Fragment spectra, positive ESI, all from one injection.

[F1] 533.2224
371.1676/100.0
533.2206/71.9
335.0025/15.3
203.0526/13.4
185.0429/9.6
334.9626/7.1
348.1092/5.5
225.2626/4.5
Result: C22H38NaO13+; most likely C22H38O13 as [M+Na]+. No structure assigned. Likely class: Saccharolipids. Confidence 0.97. RT 5.7 min.
Fragment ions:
  185.0429 C6H10NaO5+
  203.0526 C6H12NaO6+
  371.1676 C16H28NaO8+
  533.2206 precursor
Ranked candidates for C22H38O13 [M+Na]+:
  0.07 CC(C)CC(=O)OC1C(CO)OC(OC2(CO)OC(CO)C(O)C2O)C(OC(=O)CC(C)C)C1O
  0.06 CCC(C)C(=O)OC1C(O)C(OC2(CO)OC(CO)C(O)C2O)OC(CO)C1OC(=O)CC(C)C
  0.06 CC(C)CC(=O)OC1C(CO)OC(OC2(CO)OC(CO)C(O)C2O)C(O)C1OC(=O)CC(C)C
  0.05 CCC(C)C(=O)OC1C(CO)OC(OC2(CO)OC(CO)C(O)C2O)C(OC(=O)C(C)CC)C1O
  0.76 none of these

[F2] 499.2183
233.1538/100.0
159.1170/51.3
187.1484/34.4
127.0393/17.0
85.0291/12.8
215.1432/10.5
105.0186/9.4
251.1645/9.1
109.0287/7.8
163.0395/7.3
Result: C24H35O11+; most likely C24H34O11 as [M+H]+. No structure assigned. Likely class: Prenol lipids. Confidence 0.83. RT 5.8 min.
Fragment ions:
  85.0291 C4H5O2+
  105.0186 C3H5O4+
  109.0287 C6H5O2+
  127.0393 C6H7O3+
  159.1170 C12H15+
  163.0395 C9H7O3+
  187.1484 C14H19+
  215.1432 C15H19O+
  233.1538 C15H21O2+
  251.1645 C15H23O3+

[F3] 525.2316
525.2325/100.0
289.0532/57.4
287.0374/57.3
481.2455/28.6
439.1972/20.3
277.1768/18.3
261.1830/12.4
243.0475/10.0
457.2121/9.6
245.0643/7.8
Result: Tentative composition C24H38NaO11+. Another ion of the same compound would help confirm this. Confidence 0.69. RT 5.9 min.
Fragment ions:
  243.0475 C8H12NaO7+
  245.0643 C8H14NaO7+
  261.1830 C15H26NaO2+
  277.1768 C15H26NaO3+
  287.0374 C9H12NaO9+
  289.0532 C9H14NaO9+
  439.1972 C22H31O9+ (C2H7NaO2 lost)
  525.2325 precursor

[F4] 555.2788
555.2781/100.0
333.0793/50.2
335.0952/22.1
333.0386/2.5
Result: Tentative composition C26H44NaO11+. A better scan would help confirm this. Confidence 0.84. RT 5.9 min.
Fragment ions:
  333.0793 C11H18NaO10+
  335.0952 C11H20NaO10+
  555.2781 precursor

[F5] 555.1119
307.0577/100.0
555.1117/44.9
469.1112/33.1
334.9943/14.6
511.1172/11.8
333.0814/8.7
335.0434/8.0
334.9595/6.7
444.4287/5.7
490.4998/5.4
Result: [M+Na]+ of C25H24O13; a weak lead is Maackiain-3-O-glucosyl-6''-O-malonate, O=C(O)CC(=O)OCC1OC(Oc2ccc3c(c2)OCC2c4cc5c(cc4OC32)OCO5)C(O)C(O)C1O or something close to it. A better scan would help confirm this. Confidence 0.63. RT 5.9 min.
Fragment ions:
  307.0577 C16H12NaO5+
  333.0814 C13H17O10+
  469.1112 C22H22NaO10+ (C3H2O3 lost)
  555.1117 precursor
Ranked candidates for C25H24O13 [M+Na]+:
  0.37 Maackiain-3-O-glucosyl-6''-O-malonate, O=C(O)CC(=O)OCC1OC(Oc2ccc3c(c2)OCC2c4cc5c(cc4OC32)OCO5)C(O)C(O)C1O
  0.11 COc1ccc(-c2cc(=O)c3c(O)cc(OC4OC(COC(=O)CC(=O)O)C(O)C(O)C4O)cc3o2)cc1
  0.10 Biochanin A 7-(6-malonylglucoside), COc1ccc(-c2coc3cc(OC4OC(COC(=O)CC(=O)O)C(O)C(O)C4O)cc(O)c3c2=O)cc1
  0.42 none of these

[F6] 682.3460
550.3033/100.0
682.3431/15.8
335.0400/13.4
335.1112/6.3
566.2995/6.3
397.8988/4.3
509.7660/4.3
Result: Neutral losses: C5H8O4 to 550.3033. Tentative formulas, best first: C34H52NO13+ 0.10. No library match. RT 6.1 min.

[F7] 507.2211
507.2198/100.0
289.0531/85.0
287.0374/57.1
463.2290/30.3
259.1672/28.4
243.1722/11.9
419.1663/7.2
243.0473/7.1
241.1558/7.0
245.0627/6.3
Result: C24H36NaO10+; most likely C24H36O10 as [M+Na]+. No structure assigned. Confidence 0.83. RT 6.3 min.
Fragment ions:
  241.1558 C15H22NaO+
  243.0473 C8H12NaO7+
  243.1722 C15H24NaO+
  245.0627 C8H14NaO7+
  259.1672 C15H24NaO2+
  287.0374 C9H12NaO9+
  289.0531 C9H14NaO9+
  419.1663 C20H28NaO8+ (C4H8O2 lost)
  463.2290 C23H36NaO8+ (CO2 lost)
  507.2198 precursor

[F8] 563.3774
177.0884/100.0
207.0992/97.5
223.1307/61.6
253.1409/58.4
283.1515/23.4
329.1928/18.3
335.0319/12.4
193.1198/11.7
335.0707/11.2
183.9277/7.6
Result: Tentative formulas, best first: C27H56NaO10+ 0.48. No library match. RT 6.3 min.

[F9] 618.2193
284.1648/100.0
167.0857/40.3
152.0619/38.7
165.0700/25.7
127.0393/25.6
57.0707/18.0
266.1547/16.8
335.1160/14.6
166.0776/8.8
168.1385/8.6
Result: Low-mass fragments fit 168.1385 C10H18NO+, 127.0393 C6H7O3+, 57.0707 C4H9+. Tentative formulas, best first: C30H36NO13+ 0.47. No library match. RT 6.5 min.

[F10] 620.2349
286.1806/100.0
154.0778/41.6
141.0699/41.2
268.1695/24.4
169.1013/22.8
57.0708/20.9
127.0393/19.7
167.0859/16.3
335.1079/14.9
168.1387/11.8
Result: Tentative formulas, best first: C30H38NO13+ 0.59. If C30H38NO13+: main product ions: 335.1079 C24H15O2+, 286.1806 C18H24NO2+, 268.1695 C18H22NO+, 169.1013 C13H13+, 168.1387 C10H18NO+, 167.0859 C13H11+, 141.0699 C11H9+, 127.0393 C6H7O3+, 57.0708 C4H9+. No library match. RT 6.6 min.

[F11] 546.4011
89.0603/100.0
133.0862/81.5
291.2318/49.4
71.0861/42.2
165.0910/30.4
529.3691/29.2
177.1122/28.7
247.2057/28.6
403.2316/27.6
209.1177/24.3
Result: [M+NH4]+ of C29H52O8; a weak lead is CCCCCCCCCc1ccc(OCCOCCOCCOCCOCCOCCOCCO)cc1 or something close to it. Likely class: Benzene and substituted derivatives. Confidence 0.52. RT 7.3 min.
Fragment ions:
  71.0861 C5H11+
  165.0910 C10H13O2+
  209.1177 C12H17O3+
  247.2057 C17H27O+
  291.2318 C19H31O2+
  403.2316 C20H35O8+
Ranked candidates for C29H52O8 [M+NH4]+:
  0.21 CCCCCCCCCc1ccc(OCCOCCOCCOCCOCCOCCOCCO)cc1
  0.18 CCCCCCC(C)(C)c1ccc(OCCOCCOCCOCCOCCOCCOCCO)cc1
  0.61 none of these

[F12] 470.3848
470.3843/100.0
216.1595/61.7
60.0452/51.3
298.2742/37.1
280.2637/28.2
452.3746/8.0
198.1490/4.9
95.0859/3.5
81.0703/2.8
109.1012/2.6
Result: Tentatively the lipid Cer 27:2;O4 (C27H51NO5, [M+H]+). Confidence 0.57. RT 7.3 min.
Fragment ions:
  60.0452 C2H6NO+
  81.0703 C6H9+
  95.0859 C7H11+
  109.1012 C8H13+
  198.1490 C11H20NO2+
  216.1595 C11H22NO3+
  280.2637 C18H34NO+
  298.2742 C18H36NO2+
  452.3746 C27H50NO4+ (H2O lost)
  470.3843 precursor

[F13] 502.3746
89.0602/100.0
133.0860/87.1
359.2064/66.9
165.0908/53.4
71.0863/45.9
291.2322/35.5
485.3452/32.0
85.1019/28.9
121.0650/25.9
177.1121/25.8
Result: [M+NH4]+ of C27H48O7; a weak lead is CCCCCCCCCc1ccc(OCCOCCOCCOCCOCCOCCO)cc1 or something close to it. Likely class: Benzene and substituted derivatives. Confidence 0.51. RT 7.4 min.
Fragment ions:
  71.0863 C5H11+
  85.1019 C6H13+
  121.0650 C8H9O+
  165.0908 C10H13O2+
  359.2064 C18H31O7+
Ranked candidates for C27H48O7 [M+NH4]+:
  0.21 CCCCCCC(C)(C)c1ccc(OCCOCCOCCOCCOCCOCCO)cc1
  0.14 CCCCCCCCCc1ccc(OCCOCCOCCOCCOCCOCCO)cc1
  0.65 none of these

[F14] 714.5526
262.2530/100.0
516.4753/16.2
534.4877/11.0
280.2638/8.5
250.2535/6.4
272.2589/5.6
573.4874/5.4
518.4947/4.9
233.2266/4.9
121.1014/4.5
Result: Tentatively the lipid HexCer 34:2;O3 (C40H75NO9, [M+H]+). Confidence 0.61. RT 7.4 min.
Fragment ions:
  121.1014 C9H13+
  233.2266 C17H29+
  250.2535 C17H32N+
  262.2530 C18H32N+
  272.2589 C16H34NO2+
  280.2638 C18H34NO+
  518.4947 C34H64NO2+
  534.4877 C34H64NO3+
  573.4874 C37H65O4+

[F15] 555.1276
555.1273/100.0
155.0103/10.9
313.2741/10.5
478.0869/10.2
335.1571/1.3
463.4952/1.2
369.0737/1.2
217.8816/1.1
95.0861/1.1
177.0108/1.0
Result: Tentative composition C31H23O10+. A better scan would help confirm this. RT 7.5 min.

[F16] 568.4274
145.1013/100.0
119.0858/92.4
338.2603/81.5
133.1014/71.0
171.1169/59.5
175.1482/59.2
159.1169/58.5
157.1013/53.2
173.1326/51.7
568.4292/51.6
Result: Low-mass fragments fit 173.1326 C13H17+, 171.1169 C13H15+, 159.1169 C12H15+, 157.1013 C12H13+, 145.1013 C11H13+, 133.1014 C10H13+, 119.0858 C9H11+. Tentative formulas, best first: C36H59NO2P+ 0.14. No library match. RT 7.6 min.

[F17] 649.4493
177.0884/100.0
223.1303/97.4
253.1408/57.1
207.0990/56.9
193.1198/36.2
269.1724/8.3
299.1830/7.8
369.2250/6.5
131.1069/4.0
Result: C32H66NaO11+; most likely C32H66O11 as [M+Na]+. No structure assigned. Another ion of the same compound would help confirm this. Confidence 0.77. RT 7.7 min.
Fragment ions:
  131.1069 C7H15O2+
  269.1724 C13H26NaO4+
  299.1830 C14H28NaO5+

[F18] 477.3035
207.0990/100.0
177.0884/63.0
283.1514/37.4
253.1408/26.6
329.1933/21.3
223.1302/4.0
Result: Formula: undetermined. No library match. RT 7.8 min.

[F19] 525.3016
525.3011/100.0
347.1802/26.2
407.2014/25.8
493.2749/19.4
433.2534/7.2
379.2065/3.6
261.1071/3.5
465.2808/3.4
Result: Neutral losses: CH4O to 493.2749, C2H4O2 to 465.2808. Tentative formulas, best first: C23H45N2O11+ 0.39; C35H41O4+ 0.08. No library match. RT 7.9 min.

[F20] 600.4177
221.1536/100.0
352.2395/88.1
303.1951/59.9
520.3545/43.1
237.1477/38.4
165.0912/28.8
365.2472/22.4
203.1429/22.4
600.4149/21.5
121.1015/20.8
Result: Low-mass fragments fit 121.1015 C9H13+. Tentative formulas, best first: C36H59NO4P+ 0.23. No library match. RT 8.1 min.

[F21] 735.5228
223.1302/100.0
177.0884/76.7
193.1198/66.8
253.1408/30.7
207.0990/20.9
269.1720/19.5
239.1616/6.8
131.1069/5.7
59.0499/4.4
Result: Low-mass fragments fit 131.1069 C7H15O2+. Tentative formulas, best first: C37H76NaO12+ 0.25. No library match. RT 8.1 min.

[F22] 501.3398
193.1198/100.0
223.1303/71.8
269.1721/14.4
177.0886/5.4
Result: Tentative formulas, best first: C25H50NaO8+ 0.23. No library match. RT 8.1 min.

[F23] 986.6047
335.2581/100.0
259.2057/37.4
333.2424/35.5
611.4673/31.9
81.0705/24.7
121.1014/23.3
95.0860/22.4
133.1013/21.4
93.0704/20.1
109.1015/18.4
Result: Low-mass fragments fit 133.1013 C10H13+, 121.1014 C9H13+, 109.1015 C8H13+, 95.0860 C7H11+, 93.0704 C7H9+, 81.0705 C6H9+. Formula: undetermined. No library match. RT 8.2 min.

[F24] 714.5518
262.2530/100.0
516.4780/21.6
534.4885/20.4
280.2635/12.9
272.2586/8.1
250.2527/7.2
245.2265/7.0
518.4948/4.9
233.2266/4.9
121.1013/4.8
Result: Tentatively the lipid HexCer 34:2;O3 (C40H75NO9, [M+H]+). Confidence 0.63. RT 8.2 min.
Fragment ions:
  121.1013 C9H13+
  233.2266 C17H29+
  245.2265 C18H29+
  250.2527 C17H32N+
  262.2530 C18H32N+
  272.2586 C16H34NO2+
  280.2635 C18H34NO+
  516.4780 C34H62NO2+
  518.4948 C34H64NO2+
  534.4885 C34H64NO3+

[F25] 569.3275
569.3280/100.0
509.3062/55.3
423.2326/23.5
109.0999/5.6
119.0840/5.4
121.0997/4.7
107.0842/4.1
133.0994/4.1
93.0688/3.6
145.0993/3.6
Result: Neutral losses: C2H4O2 to 509.3062. Formula: undetermined. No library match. RT 8.3 min.

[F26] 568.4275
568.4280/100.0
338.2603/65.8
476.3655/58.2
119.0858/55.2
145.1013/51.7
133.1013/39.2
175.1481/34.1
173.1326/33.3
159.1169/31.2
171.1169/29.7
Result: Low-mass fragments fit 173.1326 C13H17+, 171.1169 C13H15+, 159.1169 C12H15+, 145.1013 C11H13+, 133.1013 C10H13+, 119.0858 C9H11+. Tentative formulas, best first: C36H59NO2P+ 0.14. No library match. RT 8.3 min.

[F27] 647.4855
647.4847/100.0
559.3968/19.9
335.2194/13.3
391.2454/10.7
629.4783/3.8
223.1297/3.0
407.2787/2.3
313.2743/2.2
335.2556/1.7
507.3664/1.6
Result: C37H68NaO7+; most likely C37H68O7 as [M+Na]+. No structure assigned. Confidence 0.76. RT 8.3 min.
Fragment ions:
  223.1297 C11H20NaO3+
  313.2743 C19H37O3+
  335.2194 C18H32NaO4+
  335.2556 C19H36NaO3+
  391.2454 C21H36NaO5+
  559.3968 C32H56NaO6+ (C5H12O lost)
  629.4783 C37H66NaO6+ (H2O lost)
  647.4847 precursor

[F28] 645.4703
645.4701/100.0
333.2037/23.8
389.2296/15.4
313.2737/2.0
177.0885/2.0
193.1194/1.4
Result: Tentative composition C37H66NaO7+. Confidence 0.56. RT 8.4 min.
Fragment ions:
  177.0885 C9H14NaO2+
  193.1194 C10H18NaO2+
  313.2737 C19H37O3+
  333.2037 C18H30NaO4+
  389.2296 C21H34NaO5+
  645.4701 precursor

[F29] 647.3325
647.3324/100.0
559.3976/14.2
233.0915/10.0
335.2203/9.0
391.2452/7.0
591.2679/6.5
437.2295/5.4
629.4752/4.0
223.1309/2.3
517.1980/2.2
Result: Tentative composition C33H53NaO9P+. Another ion of the same compound would help confirm this. Confidence 0.68. RT 8.4 min.
Fragment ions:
  223.1309 C11H20NaO3+
  233.0915 C8H19NaO4P+
  391.2452 C21H36NaO5+
  517.1980 C25H35NaO8P+
  591.2679 C29H45NaO9P+ (C4H8 lost)
  647.3324 precursor

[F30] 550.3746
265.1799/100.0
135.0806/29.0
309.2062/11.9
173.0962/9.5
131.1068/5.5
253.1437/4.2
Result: [M+NH4]+ of C31H48O7; best candidate, uncertain: CCCCOCCOCC(O)COc1ccc(C(C)(C)c2ccc(OCC(O)COCCCC)cc2)cc1. Likely class: Benzene and substituted derivatives. Confidence 0.65. RT 8.4 min.
Fragment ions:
  131.1068 C7H15O2+
  135.0806 C9H11O+
  173.0962 C12H13O+
  253.1437 C14H21O4+
  265.1799 C16H25O3+
  309.2062 C18H29O4+
Ranked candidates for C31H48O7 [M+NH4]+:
  0.65 CCCCOCCOCC(O)COc1ccc(C(C)(C)c2ccc(OCC(O)COCCCC)cc2)cc1
  0.03 CC(C)COCCOCC(O)COc1ccc(C(C)(C)c2ccc(OCC(O)COCC(C)C)cc2)cc1 (in silico)
  0.32 none of these

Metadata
Species: Chrysanthemum
Acquired on: Orbitrap Fusion
Material: stem
Setting: botanical garden, adult live plants
Study: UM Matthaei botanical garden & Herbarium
